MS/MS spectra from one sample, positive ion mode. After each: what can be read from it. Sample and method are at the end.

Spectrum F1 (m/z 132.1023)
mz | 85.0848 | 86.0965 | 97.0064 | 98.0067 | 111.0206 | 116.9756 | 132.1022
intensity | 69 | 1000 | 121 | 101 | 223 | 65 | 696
ann | - | C5H12N+ loss of CH2O2 | - | - | - | - | C6H14NO2+ (precursor)
What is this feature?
[M+H]+ of C6H13NO2; a weak lead is Leucine, CC(C)CC(N)C(=O)O or something close to it. Class: Carboxylic acids and derivatives. A better scan would help confirm this. Observed at 12.2 min.
Chance of each structure for C6H13NO2 [M+H]+: Leucine, CC(C)CC(N)C(=O)O (0.57) | Isoleucine, CCC(C)C(N)C(=O)O (0.07) | something else (0.36)

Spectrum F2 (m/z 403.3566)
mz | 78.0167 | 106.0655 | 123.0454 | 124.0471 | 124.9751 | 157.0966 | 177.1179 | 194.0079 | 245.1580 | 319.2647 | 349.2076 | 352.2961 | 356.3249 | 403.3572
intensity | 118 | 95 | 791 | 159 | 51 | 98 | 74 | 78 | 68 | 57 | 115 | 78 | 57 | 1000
ann | - | - | C7H7O2+ | - | - | - | - | - | - | C21H35O2+ loss of C6H12 | - | - | - | C27H47O2+ (precursor)
What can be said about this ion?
Tentative composition C27H47O2+. Observed at 12.2 min.
Chance of each structure for C27H46O2 [M+H]+: icosyl benzoate, CCCCCCCCCCCCCCCCCCCCOC(=O)c1ccccc1 (0.26) | 2-octyldodecyl benzoate, CCCCCCCCCCC(CCCCCCCC)COC(=O)c1ccccc1 (0.03) | something else (0.71)

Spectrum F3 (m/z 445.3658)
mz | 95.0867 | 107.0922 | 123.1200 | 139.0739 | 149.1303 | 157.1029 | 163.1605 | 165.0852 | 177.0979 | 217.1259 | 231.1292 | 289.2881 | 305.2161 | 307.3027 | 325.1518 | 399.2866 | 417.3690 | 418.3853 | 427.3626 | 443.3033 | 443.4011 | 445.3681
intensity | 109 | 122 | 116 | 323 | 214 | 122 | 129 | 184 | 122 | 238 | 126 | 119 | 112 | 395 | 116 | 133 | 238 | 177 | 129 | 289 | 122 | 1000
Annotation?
Tentative composition C29H49O3+. A better scan would help confirm this. Observed at 12.2 min.

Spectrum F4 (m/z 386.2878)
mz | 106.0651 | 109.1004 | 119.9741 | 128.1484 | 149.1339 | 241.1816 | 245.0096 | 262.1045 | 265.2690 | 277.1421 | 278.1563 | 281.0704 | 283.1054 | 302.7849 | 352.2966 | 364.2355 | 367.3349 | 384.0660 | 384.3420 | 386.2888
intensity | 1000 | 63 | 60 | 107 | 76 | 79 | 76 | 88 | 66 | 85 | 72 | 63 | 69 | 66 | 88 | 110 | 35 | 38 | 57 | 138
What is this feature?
Small ions: 149.1339 C11H17+, 106.0651 C7H8N+. Observed at 12.3 min.

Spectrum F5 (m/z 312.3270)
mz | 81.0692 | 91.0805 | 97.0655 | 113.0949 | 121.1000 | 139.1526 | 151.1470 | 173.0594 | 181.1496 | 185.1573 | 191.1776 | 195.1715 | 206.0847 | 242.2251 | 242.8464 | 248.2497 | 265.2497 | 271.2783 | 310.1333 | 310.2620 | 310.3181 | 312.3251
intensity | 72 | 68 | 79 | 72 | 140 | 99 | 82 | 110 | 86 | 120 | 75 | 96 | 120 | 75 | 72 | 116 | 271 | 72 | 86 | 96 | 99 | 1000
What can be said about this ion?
Tentative composition C20H42NO+. A better scan would help confirm this. Observed at 12.3 min.

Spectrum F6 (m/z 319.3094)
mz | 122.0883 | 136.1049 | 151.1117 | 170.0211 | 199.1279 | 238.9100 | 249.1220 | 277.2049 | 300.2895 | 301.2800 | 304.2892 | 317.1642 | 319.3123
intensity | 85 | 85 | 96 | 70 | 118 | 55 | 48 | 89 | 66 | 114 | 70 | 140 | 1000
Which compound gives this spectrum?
Tentative composition C21H39N2+. A better scan would help confirm this. Observed at 12.3 min.

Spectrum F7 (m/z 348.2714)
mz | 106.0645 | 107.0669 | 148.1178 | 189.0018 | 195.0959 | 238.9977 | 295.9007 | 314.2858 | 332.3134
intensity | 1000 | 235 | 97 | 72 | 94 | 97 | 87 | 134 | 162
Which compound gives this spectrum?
Losses from the precursor: H2S to 314.2858. Tentative formulas, best first: C25H34N+ 0.09. Observed at 12.3 min.

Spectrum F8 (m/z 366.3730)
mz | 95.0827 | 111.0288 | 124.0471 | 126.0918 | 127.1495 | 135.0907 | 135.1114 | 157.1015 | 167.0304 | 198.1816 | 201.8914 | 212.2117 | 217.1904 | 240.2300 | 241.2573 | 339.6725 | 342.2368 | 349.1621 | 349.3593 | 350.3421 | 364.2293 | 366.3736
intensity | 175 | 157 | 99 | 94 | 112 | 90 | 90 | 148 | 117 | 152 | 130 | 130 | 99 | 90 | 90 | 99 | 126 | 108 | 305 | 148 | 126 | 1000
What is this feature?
Composition C24H48NO+; not identified further. A better scan would help confirm this. Observed at 12.4 min.

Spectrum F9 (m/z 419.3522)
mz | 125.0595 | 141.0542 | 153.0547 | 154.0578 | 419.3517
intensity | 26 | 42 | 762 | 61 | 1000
ann | - | C7H9O3+ | C8H9O3+ | - | C27H47O3+ (precursor)
Which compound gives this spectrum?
Tentative composition C27H47O3+. A better scan would help confirm this. Observed at 12.4 min.

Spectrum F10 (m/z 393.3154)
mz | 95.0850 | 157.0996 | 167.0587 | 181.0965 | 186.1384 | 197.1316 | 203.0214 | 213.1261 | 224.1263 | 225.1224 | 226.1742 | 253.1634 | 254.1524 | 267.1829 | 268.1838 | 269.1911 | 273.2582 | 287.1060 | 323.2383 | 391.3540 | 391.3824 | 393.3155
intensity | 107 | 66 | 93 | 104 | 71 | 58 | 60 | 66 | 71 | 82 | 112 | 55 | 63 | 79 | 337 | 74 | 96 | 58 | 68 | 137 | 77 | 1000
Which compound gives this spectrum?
Tentative composition C28H41O+. A better scan would help confirm this. Observed at 12.5 min.

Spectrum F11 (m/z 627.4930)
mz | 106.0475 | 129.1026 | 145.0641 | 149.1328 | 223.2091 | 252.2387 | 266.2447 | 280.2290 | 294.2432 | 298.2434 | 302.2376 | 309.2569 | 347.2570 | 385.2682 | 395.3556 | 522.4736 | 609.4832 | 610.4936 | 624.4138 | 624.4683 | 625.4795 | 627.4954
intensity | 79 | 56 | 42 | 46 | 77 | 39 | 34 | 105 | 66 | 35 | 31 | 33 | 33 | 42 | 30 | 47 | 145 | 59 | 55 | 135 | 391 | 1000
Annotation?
Losses from the precursor: H2O to 609.4832. Small ions: 149.1328 C11H17+. Observed at 12.5 min.

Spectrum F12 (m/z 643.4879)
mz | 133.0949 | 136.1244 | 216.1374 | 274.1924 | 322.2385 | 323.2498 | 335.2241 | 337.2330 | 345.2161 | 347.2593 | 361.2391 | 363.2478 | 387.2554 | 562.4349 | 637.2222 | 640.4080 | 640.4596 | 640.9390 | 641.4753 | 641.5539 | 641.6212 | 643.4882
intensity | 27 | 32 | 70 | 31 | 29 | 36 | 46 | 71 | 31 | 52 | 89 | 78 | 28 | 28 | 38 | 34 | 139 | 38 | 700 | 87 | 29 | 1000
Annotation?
Tentative composition C38H68NaO6+. A better scan would help confirm this. Observed at 12.5 min.

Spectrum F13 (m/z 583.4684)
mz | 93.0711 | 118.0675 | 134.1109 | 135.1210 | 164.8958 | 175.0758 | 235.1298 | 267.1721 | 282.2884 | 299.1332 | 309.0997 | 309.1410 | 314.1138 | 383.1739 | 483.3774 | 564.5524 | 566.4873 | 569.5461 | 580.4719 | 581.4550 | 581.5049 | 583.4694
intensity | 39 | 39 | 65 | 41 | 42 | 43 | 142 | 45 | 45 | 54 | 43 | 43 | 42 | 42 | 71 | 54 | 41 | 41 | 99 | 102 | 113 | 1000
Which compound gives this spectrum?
Small ions: 93.0711 C7H9+. Observed at 12.5 min.

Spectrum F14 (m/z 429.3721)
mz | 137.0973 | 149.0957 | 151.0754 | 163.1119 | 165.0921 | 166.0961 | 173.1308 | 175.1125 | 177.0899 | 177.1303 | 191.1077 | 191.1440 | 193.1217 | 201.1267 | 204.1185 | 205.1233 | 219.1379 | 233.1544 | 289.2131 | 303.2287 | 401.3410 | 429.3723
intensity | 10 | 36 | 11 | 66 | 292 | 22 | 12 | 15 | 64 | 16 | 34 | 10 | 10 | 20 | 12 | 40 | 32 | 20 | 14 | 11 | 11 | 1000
ann | - | C10H13O+ | - | C11H15O+ | C10H13O2+ | - | - | C12H15O+ | C11H13O2+ | - | C12H15O2+ | - | - | C14H17O+ | - | C13H17O2+ | C14H19O2+ | C15H21O2+ loss of C14H28 | - | - | - | C29H49O2+ (precursor)
Annotation?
Likely formula C29H48O2 ([M+H]+, ion C29H49O2+). Class: Prenol lipids. Observed at 12.7 min.
Chance of each structure for C29H48O2 [M+H]+: C=C(C)CCCC(C)CCCC(C)CCCC1(C)CCc2c(C)c(O)c(C)c(C)c2O1 (0.30) | C=C(C)C(CCC(C)CCCC(C)C)CCC1(C)CCc2c(C)c(O)c(C)c(C)c2O1 (0.03) | something else (0.67)

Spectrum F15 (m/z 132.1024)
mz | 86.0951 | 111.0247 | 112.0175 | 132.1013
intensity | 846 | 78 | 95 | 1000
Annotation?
Tentative composition C6H14NO2+. A better scan would help confirm this. Observed at 12.7 min.

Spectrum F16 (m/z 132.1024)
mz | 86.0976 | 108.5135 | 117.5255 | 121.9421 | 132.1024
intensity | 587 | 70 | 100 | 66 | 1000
ann | C5H12N+ loss of CH2O2 | - | - | - | C6H14NO2+ (precursor)
Annotation?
[M+H]+ of C6H13NO2; a weak lead is Leucine, CC(C)CC(N)C(=O)O or something close to it. Class: Carboxylic acids and derivatives. A better scan would help confirm this. Observed at 12.7 min.
Chance of each structure for C6H13NO2 [M+H]+: Leucine, CC(C)CC(N)C(=O)O (0.54) | Isoleucine, CCC(C)C(N)C(=O)O (0.07) | something else (0.39)

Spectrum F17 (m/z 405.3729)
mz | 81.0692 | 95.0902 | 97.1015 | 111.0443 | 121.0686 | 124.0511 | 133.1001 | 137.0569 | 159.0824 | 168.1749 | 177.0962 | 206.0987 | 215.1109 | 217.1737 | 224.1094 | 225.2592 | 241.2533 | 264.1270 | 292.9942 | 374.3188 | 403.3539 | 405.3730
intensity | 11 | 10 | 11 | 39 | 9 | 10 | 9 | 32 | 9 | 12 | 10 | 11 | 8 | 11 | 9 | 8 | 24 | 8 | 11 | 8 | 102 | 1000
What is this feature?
Tentative composition C27H49O2+. Observed at 12.8 min.

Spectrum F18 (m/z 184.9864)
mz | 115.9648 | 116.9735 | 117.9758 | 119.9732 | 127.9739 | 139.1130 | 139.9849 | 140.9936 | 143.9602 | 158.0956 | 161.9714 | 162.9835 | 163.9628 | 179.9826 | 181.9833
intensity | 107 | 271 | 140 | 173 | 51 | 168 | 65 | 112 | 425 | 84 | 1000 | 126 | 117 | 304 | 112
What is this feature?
Reads as inorganic or metal-containing ion. Observed at 12.8 min.

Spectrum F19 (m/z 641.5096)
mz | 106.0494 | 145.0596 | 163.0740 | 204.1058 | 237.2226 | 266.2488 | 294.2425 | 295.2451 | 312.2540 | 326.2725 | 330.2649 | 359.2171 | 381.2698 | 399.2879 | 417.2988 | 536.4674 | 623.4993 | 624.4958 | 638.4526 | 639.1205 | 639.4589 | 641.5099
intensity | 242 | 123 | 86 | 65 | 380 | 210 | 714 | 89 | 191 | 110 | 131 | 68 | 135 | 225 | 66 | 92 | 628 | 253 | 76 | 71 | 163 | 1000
ann | C3H8NO3+ | - | - | - | C16H29O+ | C17H32NO+ | C18H32NO2+ | - | C18H34NO3+ | C22H34N2+• | C18H36NO4+ | C17H31N2O6+ | - | C21H39N2O5+ | C21H41N2O6+ | C33H62NO4+ loss of C3H7NO3 | C36H67N2O6+ loss of H2O | - | - | - | - | C36H69N2O7+ (precursor)
What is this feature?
Likely formula C36H68N2O7 ([M+H]+, ion C36H69N2O7+). Class: Carboxylic acids and derivatives. Observed at 12.9 min.
Chance of each structure for C36H68N2O7 [M+H]+: Topostin D (D640), CCCCCCCCCCCCCC(CC(=O)NCC(=O)NC(CO)C(=O)O)OC(=O)CCCCCCCCCCCC(C)C (0.14) | CC(C)CCCCCCCCCCCC(=O)OC(CCCCCCCCCCC(C)C)CC(=O)NCC(=O)NC(CO)C(=O)O (0.14) | NAGlySer 15:0/16:0, CCCCCCCCCCCCCCC(=O)OC(CCCCCCCC)CCCCCCC(=O)NCC(=O)NC(CO)C(=O)O (0.04) | something else (0.68)

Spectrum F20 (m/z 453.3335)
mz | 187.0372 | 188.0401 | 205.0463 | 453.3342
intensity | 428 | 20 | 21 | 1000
ann | C9H8NaO3+ | - | - | C28H46NaO3+ (precursor)
What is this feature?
Tentative composition C28H46NaO3+. Observed at 12.9 min.
Chance of each structure for C28H46O3 [M+Na]+: Cc1c(O)cc2c(c1C=O)OC(C)(CCCC(C)CCCC(C)CCCC(C)C)CC2 (0.11) | Cc1cc(O)c(C=O)c2c1OC(C)(CCCC(C)CCCC(C)CCCC(C)C)CC2 (0.10) | CC(=O)c1c(O)ccc2c1OC(C)(CCCC(C)CCCC(C)CCCC(C)C)CC2 (0.06) | CC(=O)c1cc2c(cc1O)OC(C)(CCCC(C)CCCC(C)CCCC(C)C)CC2 (0.04) | something else (0.69)

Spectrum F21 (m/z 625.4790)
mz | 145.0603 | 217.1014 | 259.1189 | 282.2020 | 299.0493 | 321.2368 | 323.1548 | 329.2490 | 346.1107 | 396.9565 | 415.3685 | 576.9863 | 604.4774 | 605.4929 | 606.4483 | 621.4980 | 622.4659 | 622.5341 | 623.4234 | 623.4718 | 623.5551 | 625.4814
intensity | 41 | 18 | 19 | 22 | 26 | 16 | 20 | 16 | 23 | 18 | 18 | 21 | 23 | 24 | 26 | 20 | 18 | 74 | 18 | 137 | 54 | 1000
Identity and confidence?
Composition C38H66NaO5+; not identified further. This ion alone may not settle the call. Observed at 12.9 min.

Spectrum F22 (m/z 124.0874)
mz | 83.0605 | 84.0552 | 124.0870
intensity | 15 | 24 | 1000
ann | C4H7N2+ loss of C2H3N | C3H6N3+ loss of C3H4 | C6H10N3+ (precursor)
Annotation?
Tentative composition C6H10N3+. A better scan would help confirm this. Observed at 12.9 min.

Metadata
Species: Mus musculus
MS platform: maXis
Preparation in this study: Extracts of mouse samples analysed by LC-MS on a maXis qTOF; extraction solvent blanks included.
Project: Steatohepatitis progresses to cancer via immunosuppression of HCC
Keywords: HCC, NAFLD, NASH
